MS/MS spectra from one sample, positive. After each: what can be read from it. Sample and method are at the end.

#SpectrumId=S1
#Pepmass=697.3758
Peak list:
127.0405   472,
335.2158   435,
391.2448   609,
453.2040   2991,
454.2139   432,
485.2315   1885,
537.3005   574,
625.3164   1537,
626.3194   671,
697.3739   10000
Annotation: Unassigned. It comes off at 326 s.

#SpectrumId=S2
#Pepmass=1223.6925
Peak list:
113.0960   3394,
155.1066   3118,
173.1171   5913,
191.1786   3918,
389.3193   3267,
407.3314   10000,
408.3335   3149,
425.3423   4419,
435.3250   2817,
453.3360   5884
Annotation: Low-mass fragments fit 173.1171 C9H17O3+, 155.1066 C9H15O2+, 113.0960 C7H13O+. It comes off at 340 s.

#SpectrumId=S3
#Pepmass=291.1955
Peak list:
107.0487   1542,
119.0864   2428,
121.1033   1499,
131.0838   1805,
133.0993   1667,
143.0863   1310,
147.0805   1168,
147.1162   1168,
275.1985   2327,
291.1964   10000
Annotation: Main product ions: 143.0863 C11H11+, 107.0487 C7H7O+. Best ion formula, uncertain: C18H27O3+. It comes off at 336 s.

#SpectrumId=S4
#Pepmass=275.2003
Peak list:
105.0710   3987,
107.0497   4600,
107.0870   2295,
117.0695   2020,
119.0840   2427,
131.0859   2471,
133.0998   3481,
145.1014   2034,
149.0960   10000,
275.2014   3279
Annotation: Composition C18H27O2+; not identified further. This scan alone may not settle the call. It comes off at 357 s.

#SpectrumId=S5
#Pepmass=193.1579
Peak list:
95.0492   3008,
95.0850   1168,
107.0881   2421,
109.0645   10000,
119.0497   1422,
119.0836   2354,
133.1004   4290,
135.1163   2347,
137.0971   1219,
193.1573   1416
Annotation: Composition C13H21O+; not identified further. This scan alone may not settle the call. It comes off at 356 s.
Candidates for C13H20O [M+H]+, with the chance of each: 22% beta-ionone, CC(=O)C=CC1=C(C)CCCC1(C)C; 19% pseudoionone, CC(=O)C=CC=C(C)CCC=C(C)C; 59% other

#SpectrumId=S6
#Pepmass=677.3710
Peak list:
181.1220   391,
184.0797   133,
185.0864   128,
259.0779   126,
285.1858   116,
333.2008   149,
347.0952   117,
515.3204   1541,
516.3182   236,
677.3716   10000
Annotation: Neutral losses: C6H10O5 to 515.3204. Main product ions: 285.1858 C19H25O2+, 259.0779 C9H16NaO7+, 181.1220 C11H17O2+. Best ion formula, uncertain: C31H58NaO14+. Class: Glycerolipids. It comes off at 356 s.

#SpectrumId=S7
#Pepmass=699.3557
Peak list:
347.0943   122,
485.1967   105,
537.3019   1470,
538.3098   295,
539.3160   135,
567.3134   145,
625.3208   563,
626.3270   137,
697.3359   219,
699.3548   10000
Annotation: Neutral losses: C6H10O5 to 537.3019. Assigned ions: 537.3019 C27H46NaO9+, 347.0943 C12H20NaO10+. Best ion formula, uncertain: C33H56NaO14+. It comes off at 330 s.

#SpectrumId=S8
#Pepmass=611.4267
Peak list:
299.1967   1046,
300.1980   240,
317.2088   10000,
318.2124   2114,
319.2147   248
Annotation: Peaks explained: 317.2088 C18H30NaO3+, 299.1967 C18H28NaO2+. Best ion formula, uncertain: C36H60NaO6+. It comes off at 345 s.

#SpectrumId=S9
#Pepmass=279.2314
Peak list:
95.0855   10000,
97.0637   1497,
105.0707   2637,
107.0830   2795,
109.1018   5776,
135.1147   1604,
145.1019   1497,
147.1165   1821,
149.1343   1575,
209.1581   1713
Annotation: Composition C18H31O2+; not identified further. This scan alone may not settle the call. It comes off at 362 s.

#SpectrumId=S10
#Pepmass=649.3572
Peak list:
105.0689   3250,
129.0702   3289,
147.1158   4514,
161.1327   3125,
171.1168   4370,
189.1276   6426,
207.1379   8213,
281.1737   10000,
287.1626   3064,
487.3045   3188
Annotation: Neutral losses: C6H10O5 to 487.3045. Low-mass fragments fit 171.1168 C13H15+, 161.1327 C12H17+, 129.0702 C10H9+. It comes off at 337 s.

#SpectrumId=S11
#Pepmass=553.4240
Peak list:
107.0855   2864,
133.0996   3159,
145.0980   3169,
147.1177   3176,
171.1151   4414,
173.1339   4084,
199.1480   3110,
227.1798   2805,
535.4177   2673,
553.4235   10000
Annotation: Best ion formula, uncertain: C36H57O4+. This scan alone may not settle the call. It comes off at 346 s.

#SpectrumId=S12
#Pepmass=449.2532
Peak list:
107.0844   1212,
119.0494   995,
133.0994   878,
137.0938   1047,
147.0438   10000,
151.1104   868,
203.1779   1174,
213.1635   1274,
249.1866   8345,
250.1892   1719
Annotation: Best ion formula, uncertain: C25H37O7+. This ion alone may not settle the call. It comes off at 322 s.

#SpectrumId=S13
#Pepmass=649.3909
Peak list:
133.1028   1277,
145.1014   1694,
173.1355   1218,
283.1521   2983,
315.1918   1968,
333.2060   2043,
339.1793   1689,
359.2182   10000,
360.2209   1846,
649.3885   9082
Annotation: Low-mass fragments fit 145.1014 C11H13+. It comes off at 360 s.

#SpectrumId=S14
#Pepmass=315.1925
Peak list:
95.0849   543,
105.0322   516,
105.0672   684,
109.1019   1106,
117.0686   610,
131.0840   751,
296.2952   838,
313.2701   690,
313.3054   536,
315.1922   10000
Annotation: Fragment formulas: 109.1019 C8H13+, 95.0849 C7H11+. Best ion formula, uncertain: C18H28NaO3+. It comes off at 357 s.

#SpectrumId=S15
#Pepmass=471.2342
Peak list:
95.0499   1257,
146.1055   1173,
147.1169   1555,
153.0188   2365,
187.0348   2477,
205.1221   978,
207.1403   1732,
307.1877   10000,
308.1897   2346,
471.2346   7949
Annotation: Composition C25H36NaO7+; not identified further. This scan alone may not settle the call. It comes off at 326 s.

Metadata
Organism: Acer (maple)
Instrument: maXis
This injection: extract: dichloromethane-methanol (2:1); material: maple leaves; method: C18 reversed phase LC, maXis Q-TOF, ESI positive
Project: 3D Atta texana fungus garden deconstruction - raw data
